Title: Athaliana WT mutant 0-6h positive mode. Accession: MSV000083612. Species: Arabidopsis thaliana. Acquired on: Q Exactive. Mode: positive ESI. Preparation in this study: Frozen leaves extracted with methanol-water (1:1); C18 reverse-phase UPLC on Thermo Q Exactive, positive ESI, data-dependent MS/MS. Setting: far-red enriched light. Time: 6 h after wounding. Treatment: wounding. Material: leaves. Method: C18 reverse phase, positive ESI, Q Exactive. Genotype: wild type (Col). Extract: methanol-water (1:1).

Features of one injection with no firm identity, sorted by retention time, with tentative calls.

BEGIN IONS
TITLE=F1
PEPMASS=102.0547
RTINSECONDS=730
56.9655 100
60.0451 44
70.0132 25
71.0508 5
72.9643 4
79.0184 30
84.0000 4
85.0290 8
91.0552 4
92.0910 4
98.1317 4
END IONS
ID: C4H8NO2+; most likely C4H7NO2 as [M+H]+. No structure assigned. Some main peaks are unassigned, so the spectrum may be mixed.

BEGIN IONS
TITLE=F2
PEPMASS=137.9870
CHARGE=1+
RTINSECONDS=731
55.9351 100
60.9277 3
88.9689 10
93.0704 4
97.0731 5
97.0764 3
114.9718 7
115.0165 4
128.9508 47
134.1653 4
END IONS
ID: Reads as inorganic or metal-containing ion. (p = 0.80)

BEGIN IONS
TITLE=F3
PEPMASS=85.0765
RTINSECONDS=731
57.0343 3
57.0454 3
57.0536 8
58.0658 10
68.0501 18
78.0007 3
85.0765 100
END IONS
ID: C4H9N2+; most likely C4H8N2 as [M+H]+. No structure assigned. (p = 0.81).
Peaks: m/z 85.0765 precursor; m/z 68.0501 C4H6N+ (NH3 lost); m/z 58.0658 C3H8N+ (HCN lost); m/z 57.0454 C2H5N2+ (C2H4 lost)
